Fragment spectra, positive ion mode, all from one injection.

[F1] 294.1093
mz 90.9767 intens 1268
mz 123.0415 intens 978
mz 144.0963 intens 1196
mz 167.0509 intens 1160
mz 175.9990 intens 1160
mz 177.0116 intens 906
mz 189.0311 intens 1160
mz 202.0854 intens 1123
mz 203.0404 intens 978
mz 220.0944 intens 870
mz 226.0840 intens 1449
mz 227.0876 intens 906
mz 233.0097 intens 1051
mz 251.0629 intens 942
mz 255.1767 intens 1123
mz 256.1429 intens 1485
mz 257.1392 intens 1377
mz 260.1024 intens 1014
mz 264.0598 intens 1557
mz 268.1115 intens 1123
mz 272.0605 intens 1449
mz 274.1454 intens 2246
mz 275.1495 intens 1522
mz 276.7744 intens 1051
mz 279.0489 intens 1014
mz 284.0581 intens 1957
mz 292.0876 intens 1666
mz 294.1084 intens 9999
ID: No confident match or formula. It comes off at 3.4 min.

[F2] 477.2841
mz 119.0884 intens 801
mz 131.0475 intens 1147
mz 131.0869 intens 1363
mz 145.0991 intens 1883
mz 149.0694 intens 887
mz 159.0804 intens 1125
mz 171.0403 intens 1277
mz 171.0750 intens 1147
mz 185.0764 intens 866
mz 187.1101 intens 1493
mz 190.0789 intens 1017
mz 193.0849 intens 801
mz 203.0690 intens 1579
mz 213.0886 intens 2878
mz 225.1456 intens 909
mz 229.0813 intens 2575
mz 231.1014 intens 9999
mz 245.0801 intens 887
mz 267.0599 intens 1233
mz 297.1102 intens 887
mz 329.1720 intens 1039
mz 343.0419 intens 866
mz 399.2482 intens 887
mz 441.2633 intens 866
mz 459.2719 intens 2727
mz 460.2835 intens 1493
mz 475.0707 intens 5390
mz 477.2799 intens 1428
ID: Best ion formula, uncertain: C27H41O7+. Estimated probability 0.80. It comes off at 3.5 min.
Peak formulas, by exact mass: m/z 477.2799 precursor | m/z 459.2719 C27H39O6+ loss of H2O | m/z 441.2633 C27H37O5+ loss of 2 H2O | m/z 399.2482 C25H35O4+ loss of C2H6O3 | m/z 329.1720 C20H25O4+ loss of C7H16O3 | m/z 245.0801 C14H13O4+ | m/z 231.1014 C14H15O3+ | m/z 225.1456 C13H21O3+ | m/z 213.0886 C14H13O2+ | m/z 203.0690 C12H11O3+ | m/z 193.0849 C11H13O3+ | m/z 187.1101 C13H15O+ | m/z 159.0804 C11H11O+ | m/z 145.0991 C11H13+ | m/z 131.0475 C9H7O+

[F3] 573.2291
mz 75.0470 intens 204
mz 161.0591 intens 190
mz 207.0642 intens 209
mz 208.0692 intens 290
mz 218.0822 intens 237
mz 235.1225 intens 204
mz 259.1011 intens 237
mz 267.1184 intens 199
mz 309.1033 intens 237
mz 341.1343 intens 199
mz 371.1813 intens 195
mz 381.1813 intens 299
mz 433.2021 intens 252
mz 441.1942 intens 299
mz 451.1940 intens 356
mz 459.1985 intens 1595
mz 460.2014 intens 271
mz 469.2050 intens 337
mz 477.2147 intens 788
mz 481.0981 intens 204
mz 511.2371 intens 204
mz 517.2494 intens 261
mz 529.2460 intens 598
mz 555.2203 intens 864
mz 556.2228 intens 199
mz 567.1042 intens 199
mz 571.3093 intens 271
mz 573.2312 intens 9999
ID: Best ion formula, uncertain: C28H38NaO11+. Another ion of the same compound would help confirm this. Estimated probability 0.52. It comes off at 3.5 min.
Peak formulas, by exact mass: m/z 573.2312 precursor | m/z 555.2203 C28H36NaO10+ loss of H2O | m/z 267.1184 C12H20NaO5+ | m/z 259.1011 C8H19O9+ | m/z 207.0642 C11H11O4+ | m/z 161.0591 C10H9O2+

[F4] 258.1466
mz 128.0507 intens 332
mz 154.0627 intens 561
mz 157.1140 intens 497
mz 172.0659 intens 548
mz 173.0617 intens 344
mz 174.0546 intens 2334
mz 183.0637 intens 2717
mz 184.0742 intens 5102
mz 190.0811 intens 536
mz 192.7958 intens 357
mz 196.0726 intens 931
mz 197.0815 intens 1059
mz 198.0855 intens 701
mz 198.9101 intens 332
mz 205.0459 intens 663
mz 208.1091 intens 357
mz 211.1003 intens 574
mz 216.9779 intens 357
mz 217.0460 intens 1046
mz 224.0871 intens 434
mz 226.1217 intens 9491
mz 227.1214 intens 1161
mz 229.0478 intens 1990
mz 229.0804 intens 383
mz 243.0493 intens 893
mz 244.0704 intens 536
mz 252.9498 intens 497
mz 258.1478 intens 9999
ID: Tentative formulas, best first: C16H20NO2+ (score 0.28, explains 35%). It comes off at 3.8 min.

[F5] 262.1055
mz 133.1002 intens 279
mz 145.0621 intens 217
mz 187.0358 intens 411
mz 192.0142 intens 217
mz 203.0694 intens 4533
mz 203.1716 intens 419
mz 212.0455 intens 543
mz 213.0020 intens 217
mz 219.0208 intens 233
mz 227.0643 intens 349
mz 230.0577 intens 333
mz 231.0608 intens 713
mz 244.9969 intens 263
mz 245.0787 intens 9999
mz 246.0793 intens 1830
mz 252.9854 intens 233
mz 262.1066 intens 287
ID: Tentative formulas, best first: C14H16NO4+ (score 0.63, explains 48%). Assuming C14H16NO4+: peaks explained: 245.0787 C14H13O4+, 203.0694 C12H11O3+. Precursor loses NH3 to 245.0787. It comes off at 3.9 min.

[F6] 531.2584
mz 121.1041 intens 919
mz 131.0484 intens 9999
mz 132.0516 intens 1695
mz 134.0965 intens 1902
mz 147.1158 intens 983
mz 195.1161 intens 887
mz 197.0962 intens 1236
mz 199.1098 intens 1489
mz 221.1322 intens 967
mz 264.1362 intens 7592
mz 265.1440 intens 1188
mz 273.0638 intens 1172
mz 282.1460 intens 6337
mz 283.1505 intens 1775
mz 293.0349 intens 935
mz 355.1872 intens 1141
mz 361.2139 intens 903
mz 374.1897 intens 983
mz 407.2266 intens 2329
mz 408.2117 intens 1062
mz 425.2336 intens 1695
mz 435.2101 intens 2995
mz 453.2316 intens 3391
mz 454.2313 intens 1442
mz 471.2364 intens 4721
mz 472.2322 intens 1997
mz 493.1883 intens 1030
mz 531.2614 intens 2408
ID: Best ion formula, uncertain: C29H39O9+. Estimated probability 0.60. It comes off at 3.9 min.
Peak formulas, by exact mass: m/z 471.2364 C27H35O7+ loss of C2H4O2 | m/z 435.2101 C27H31O5+ loss of C2H8O4 | m/z 361.2139 C25H29O2+ loss of C4H10O7 | m/z 355.1872 C22H27O4+ loss of C7H12O5 | m/z 265.1440 C15H21O4+ | m/z 221.1322 C17H17+ | m/z 199.1098 C14H15O+ | m/z 197.0962 C14H13O+ | m/z 195.1161 C15H15+ | m/z 147.1158 C11H15+ | m/z 131.0484 C9H7O+

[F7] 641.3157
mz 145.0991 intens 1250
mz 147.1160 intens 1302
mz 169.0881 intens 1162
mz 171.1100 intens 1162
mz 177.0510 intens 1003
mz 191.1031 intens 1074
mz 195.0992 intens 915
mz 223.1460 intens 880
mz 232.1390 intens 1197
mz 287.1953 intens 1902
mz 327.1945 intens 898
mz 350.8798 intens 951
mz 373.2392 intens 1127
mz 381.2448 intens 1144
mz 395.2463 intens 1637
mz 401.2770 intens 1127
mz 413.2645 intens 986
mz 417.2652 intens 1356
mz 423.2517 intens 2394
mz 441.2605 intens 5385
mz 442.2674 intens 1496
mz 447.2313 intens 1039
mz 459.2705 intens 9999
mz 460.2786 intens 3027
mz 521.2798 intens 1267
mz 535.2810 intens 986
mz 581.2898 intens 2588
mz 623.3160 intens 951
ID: Precursor loses C2H4O2 to 581.2898. Small ions: 147.1160 C11H15+. It comes off at 4.0 min.

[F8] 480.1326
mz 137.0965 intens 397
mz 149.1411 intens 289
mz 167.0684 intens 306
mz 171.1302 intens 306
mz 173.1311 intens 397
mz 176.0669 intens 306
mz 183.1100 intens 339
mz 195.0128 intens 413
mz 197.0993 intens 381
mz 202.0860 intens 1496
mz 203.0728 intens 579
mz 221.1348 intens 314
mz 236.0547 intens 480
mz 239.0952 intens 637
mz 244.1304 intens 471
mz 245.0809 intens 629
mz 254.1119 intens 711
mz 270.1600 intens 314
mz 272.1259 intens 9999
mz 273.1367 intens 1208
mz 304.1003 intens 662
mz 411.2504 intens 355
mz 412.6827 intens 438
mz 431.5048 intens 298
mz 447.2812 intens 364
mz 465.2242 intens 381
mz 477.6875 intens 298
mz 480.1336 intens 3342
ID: Tentative formulas, best first: C22H26NO9S+ (score 0.20, explains 82%). It comes off at 4.1 min.

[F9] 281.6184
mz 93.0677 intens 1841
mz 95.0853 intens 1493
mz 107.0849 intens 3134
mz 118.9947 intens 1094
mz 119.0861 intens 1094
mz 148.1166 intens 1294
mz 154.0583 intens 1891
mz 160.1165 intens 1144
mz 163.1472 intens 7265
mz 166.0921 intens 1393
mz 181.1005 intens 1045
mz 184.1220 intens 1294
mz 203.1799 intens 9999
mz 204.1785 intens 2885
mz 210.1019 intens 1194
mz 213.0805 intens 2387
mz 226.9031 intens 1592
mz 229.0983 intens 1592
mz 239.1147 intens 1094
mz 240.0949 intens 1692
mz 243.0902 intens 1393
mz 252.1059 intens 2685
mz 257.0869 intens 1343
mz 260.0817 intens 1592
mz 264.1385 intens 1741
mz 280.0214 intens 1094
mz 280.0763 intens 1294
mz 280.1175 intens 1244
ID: Not annotated. It comes off at 4.4 min.

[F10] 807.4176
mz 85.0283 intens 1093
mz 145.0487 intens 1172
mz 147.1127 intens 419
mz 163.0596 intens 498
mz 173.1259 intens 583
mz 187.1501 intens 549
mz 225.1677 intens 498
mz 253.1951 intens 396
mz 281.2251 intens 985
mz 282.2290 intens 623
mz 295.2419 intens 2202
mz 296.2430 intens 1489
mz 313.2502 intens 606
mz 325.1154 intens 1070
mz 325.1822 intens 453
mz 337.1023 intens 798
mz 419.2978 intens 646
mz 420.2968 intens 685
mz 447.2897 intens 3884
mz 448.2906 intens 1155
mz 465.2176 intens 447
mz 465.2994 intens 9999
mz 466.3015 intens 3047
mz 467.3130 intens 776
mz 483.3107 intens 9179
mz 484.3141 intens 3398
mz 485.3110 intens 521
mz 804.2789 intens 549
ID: Best ion formula, uncertain: C42H63O15+. Estimated probability 0.54. It comes off at 4.5 min.
Peak formulas, by exact mass: m/z 485.3110 C26H45O8+ | m/z 467.3130 C30H43O4+ | m/z 465.2176 C17H37O14+ | m/z 419.2978 C22H43O7+ | m/z 337.1023 C20H17O5+ | m/z 325.1822 C14H29O8+ | m/z 313.2502 C22H33O+ | m/z 295.2419 C22H31+ | m/z 281.2251 C21H29+ | m/z 163.0596 C6H11O5+ | m/z 145.0487 C6H9O4+ | m/z 85.0283 C4H5O2+

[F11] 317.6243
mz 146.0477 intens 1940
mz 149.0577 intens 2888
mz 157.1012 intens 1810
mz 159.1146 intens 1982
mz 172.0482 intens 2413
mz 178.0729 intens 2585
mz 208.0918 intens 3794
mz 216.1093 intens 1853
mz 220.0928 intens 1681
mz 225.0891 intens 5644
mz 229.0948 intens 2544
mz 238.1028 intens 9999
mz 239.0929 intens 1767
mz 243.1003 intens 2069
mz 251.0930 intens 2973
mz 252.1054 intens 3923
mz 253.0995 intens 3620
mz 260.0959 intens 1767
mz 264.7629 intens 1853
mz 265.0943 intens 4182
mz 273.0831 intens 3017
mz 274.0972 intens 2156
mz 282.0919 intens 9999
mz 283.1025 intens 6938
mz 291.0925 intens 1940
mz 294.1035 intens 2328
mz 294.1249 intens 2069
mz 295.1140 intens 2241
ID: Unassigned. It comes off at 4.7 min.

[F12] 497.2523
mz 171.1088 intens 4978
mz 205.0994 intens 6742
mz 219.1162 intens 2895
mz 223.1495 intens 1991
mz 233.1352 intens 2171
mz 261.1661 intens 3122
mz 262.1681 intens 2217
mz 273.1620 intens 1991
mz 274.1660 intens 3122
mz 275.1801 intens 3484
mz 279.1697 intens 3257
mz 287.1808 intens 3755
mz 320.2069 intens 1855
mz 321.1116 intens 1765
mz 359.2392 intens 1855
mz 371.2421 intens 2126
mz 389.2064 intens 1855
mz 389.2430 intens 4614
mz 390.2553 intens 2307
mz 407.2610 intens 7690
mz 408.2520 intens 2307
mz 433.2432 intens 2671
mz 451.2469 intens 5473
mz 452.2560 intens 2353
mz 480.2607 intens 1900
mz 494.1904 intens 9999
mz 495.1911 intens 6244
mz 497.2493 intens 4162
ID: Best ion formula, uncertain: C29H37O7+. It comes off at 4.8 min.

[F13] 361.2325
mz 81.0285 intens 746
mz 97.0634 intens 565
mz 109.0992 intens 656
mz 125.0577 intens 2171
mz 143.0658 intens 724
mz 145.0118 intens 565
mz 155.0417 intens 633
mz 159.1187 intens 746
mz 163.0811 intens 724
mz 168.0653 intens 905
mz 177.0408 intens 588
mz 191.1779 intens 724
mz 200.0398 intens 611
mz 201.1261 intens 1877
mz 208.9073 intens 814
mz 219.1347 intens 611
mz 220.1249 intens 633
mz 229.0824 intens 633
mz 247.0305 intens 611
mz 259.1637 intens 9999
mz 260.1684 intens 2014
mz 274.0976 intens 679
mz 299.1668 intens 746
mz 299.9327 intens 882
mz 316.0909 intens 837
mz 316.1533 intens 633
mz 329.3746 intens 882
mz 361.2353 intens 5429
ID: Tentative formulas, best first: C17H33N2O6+ (score 0.10, explains 45%). It comes off at 5.1 min.

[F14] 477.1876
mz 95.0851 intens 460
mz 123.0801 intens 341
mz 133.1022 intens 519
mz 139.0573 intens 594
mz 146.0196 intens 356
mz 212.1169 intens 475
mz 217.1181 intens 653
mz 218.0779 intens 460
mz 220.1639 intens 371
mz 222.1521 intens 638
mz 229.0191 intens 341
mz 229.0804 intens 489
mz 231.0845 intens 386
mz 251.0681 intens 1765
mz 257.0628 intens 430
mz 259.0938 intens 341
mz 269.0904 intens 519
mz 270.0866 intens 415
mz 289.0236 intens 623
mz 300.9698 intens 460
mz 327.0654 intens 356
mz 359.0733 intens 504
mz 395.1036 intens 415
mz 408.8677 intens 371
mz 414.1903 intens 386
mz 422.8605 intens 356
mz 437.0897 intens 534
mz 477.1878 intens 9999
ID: Best ion formula, uncertain: C26H30NaO7+. Another ion of the same compound would help confirm this. It comes off at 5.7 min.

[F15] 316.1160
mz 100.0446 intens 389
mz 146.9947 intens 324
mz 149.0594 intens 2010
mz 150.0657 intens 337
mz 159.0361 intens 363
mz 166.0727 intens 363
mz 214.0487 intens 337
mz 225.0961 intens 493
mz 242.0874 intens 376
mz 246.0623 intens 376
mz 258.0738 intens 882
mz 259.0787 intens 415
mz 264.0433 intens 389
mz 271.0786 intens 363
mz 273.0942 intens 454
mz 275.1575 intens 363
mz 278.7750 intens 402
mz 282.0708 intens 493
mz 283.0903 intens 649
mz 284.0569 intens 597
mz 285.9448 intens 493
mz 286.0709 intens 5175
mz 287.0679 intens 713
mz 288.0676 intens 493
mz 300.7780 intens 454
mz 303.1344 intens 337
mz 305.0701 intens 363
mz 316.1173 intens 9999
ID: Ion C17H18NO5+, likely [M+H]+ of C17H17NO5; structure open. Likely class: Quinolines and derivatives. A better scan would help confirm this. Estimated probability 0.88. It comes off at 6.0 min.
Peak formulas, by exact mass: m/z 316.1173 precursor | m/z 286.0709 C15H12NO5+ loss of C2H6 | m/z 258.0738 C14H12NO4+ loss of C3H6O | m/z 214.0487 C12H8NO3+ loss of C5H10O2 | m/z 149.0594 C9H9O2+ loss of C8H9NO3

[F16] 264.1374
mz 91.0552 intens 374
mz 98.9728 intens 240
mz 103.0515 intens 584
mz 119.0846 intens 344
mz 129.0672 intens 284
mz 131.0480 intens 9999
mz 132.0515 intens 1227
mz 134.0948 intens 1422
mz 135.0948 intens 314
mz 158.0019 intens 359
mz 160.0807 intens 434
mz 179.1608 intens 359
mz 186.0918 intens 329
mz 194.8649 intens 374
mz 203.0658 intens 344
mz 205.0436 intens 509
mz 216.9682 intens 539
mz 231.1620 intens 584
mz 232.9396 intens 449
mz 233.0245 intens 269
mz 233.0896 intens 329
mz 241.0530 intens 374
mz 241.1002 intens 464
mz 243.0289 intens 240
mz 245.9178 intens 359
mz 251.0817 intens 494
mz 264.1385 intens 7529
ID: Tentative formulas, best first: C18H18NO+ (score 0.17, explains 30%). It comes off at 6.2 min.

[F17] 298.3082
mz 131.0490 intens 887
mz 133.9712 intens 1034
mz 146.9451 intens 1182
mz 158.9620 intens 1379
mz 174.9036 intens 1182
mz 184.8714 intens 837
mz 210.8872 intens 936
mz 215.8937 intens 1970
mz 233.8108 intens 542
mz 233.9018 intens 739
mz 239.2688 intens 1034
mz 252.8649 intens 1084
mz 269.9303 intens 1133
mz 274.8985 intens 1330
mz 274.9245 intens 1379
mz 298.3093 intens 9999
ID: Composition C19H40NO+; not identified further. A better scan would help confirm this. Much of the strong signal is not assigned to this ion. It comes off at 11.1 min.

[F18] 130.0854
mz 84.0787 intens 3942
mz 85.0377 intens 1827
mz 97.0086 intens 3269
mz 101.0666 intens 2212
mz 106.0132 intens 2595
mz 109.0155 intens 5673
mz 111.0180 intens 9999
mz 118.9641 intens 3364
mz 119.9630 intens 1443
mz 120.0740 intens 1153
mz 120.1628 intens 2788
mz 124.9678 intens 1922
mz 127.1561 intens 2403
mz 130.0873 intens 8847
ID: Precursor loses CH2O2 to 84.0787. It comes off at 13.1 min.

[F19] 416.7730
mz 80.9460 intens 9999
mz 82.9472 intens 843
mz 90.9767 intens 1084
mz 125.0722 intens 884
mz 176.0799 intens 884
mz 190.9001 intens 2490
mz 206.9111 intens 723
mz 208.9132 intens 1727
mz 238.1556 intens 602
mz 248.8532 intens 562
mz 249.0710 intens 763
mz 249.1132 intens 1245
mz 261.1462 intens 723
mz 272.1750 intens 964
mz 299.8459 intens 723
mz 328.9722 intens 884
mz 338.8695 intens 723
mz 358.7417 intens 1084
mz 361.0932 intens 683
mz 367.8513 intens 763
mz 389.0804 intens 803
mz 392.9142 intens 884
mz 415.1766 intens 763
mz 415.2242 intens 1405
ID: Likely inorganic or metal-containing ion. A better scan would help confirm this. Estimated probability 0.58. It comes off at 13.3 min.

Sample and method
Sample origin: Citrus sinensis
MS platform: maXis 4G
Preparation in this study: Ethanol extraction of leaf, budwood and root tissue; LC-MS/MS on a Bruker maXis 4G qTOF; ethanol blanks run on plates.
Extract: ethanol
Material: Budwood
Strain: Valencia scion
Disease rating: 3
Genotype: rootstock Swingle
Setting: orchard grove
Study: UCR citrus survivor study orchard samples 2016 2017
